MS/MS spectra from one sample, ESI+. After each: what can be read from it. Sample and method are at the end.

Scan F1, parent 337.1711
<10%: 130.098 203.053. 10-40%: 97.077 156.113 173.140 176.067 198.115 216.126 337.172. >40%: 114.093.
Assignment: Formula candidates: C12H25N4O7+ 0.10. Small ions: 97.077 C5H9N2+. RT = 19 s

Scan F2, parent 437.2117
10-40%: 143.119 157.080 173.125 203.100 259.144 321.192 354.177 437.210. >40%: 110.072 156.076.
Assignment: Unknown. RT = 47 s

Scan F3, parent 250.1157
10-40%: 81.045 [C4H5N2+] 111.076 121.086 159.061 161.077 166.083 [C7H13NNaO2+ (loss of C3H4N2O)] 178.134 190.134. >40%: 110.071 120.082 [C8H10N+].
Assignment: Tentative composition C10H17N3NaO3+. This ion alone may not settle the call. Confidence 0.84. RT = 46 s

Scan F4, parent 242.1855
10-40%: 113.034 [C4H5N2O2+] 142.105. >40%: 84.082 [C5H10N+] 112.077 [C6H10NO+] 113.108 [C6H13N2+] 141.102 [C7H13N2O+] 152.143 [C10H18N+ (loss of C2H6N2O2)] 170.106 197.165 [C11H21N2O+ (loss of CH3NO)] 225.159 [C12H21N2O2+ (loss of NH3)].
Assignment: Ion formula C12H24N3O2+; adduct and structure open. A better scan would help confirm this. Confidence 0.95. RT = 44 s

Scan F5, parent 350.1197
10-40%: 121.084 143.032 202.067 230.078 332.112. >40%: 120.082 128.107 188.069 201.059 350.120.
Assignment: Formula candidates: C12H20N3O9+ 0.46. Precursor loses H2O to 332.112, C6H10O5 to 188.069. RT = 36 s

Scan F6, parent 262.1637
10-40%: 97.077 100.076 [C5H10NO+] 117.057 130.049 [C5H8NO3+] 144.064 [C6H10NO3+] 147.076 166.088 [C9H12NO2+ (loss of C3H12O3)] 232.076. >40%: 120.080 [C8H10N+] 244.153 [C12H22NO4+ (loss of H2O)].
Assignment: C12H24NO5+; most likely C12H23NO5 as [M+H]+. No structure assigned. A better scan would help confirm this. Confidence 0.73. RT = 36 s

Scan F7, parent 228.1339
10-40%: 84.046 [C4H6NO+] 113.034 [C4H5N2O2+] 121.078 [C7H9N2+] 125.069 165.067 [C8H9N2O2+ (loss of C2H9NO)] 166.074. >40%: 113.108 [C6H13N2+] 120.080 [C8H10N+] 141.103 [C7H13N2O+ (loss of C3H5NO2)] 181.097 [C9H13N2O2+ (loss of CH5NO)].
Assignment: C10H18N3O3+; most likely C10H17N3O3 as [M+H]+. No structure assigned. Likely class: Carboxylic acids and derivatives. A better scan would help confirm this. Confidence 0.91. RT = 37 s.
Chance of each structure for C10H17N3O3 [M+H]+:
CC(C)CC1NC(=O)C(CC(N)=O)NC1=O (0.12)
Cordycedipeptide A, CCC(C)C1NC(=O)C(CC(N)=O)NC1=O (0.12)
other (0.76)

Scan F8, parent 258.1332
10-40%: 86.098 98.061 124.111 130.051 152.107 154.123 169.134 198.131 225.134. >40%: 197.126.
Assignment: Small ions: 86.098 C5H12N+. RT = 32 s

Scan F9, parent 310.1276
10-40%: 86.098 [C5H12N+] 114.055 [C5H8NO2+] 128.106 [C7H14NO+] 130.050 [C5H8NO3+] 132.079 138.130 [C9H16N+] 149.072. >40%: 120.081 [C8H10N+] 132.102 [C6H14NO2+] 162.102.
Assignment: Tentative composition C15H20NO6+. A better scan would help confirm this. Confidence 0.76. RT = 31 s

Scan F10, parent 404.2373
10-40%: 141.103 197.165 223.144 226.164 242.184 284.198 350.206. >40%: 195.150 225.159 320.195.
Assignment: Precursor loses 3 H2O to 350.206, C6H10O5 to 242.184. RT = 48 s

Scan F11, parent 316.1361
10-40%: 132.101 [C6H14NO2+] 136.075 137.080 [C5H13O4+] 201.061 202.067 [C6H13NNaO5+] 236.124 272.145 [C11H23NNaO5+ (loss of CO2)]. >40%: 143.031 [C4H8NaO4+] 196.094 [C8H15NNaO3+] 316.135 [precursor].
Assignment: Tentative composition C12H23NNaO7+. Confidence 0.57. RT = 23 s

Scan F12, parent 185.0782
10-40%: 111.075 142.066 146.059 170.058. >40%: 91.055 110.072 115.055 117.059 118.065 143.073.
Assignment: Unknown. RT = 45 s

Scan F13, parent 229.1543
10-40%: 84.084 85.042 [C3H5N2O+] 86.097 [C5H12N+] 96.083 [C6H10N+] 110.073 114.111 180.112 211.107. >40%: 113.107 [C6H13N2+] 141.103 [C7H13N2O+ (loss of C4H8O2)].
Assignment: Tentative composition C11H21N2O3+. Confidence 0.81. RT = 45 s.
Chance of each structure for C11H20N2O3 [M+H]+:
Leucylproline, CC(C)CC(N)C(=O)N1CCCC1C(=O)O (0.14)
other (0.86)

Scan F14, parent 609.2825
<10%: 144.034 236.124 254.136 272.146 318.141. 10-40%: 143.032 197.097 317.138. >40%: 196.094 [C8H15NNaO3+] 316.135.
Assignment: Tentative composition C24H46N2NaO14+. Likely class: Carboxylic acids and derivatives. Confidence 0.73. RT = 31 s

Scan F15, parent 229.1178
10-40%: 84.082 [C5H10N+] 85.042 [C3H5N2O+] 100.076 [C5H10NO+] 125.072 [C6H9N2O+] 181.096 [C9H13N2O2+ (loss of CH4O2)]. >40%: 84.045 [C4H6NO+] 110.073 113.108 [C6H13N2+] 141.103 [C7H13N2O+ (loss of C3H4O3)] 165.067 [C8H9N2O2+ (loss of C2H8O2)].
Assignment: C10H17N2O4+; most likely C10H16N2O4 as [M+H]+. No structure assigned. Confidence 0.75. RT = 39 s

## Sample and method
Sample origin: Staphylococcus aureus
Instrument: maxis
Preparation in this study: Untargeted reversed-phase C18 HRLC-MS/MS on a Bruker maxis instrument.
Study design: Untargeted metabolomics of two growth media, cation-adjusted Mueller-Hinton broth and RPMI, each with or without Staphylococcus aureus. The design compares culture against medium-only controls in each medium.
Sample: medium: RPMI
Title: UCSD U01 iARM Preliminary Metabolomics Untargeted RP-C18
Keywords: UCSD U01
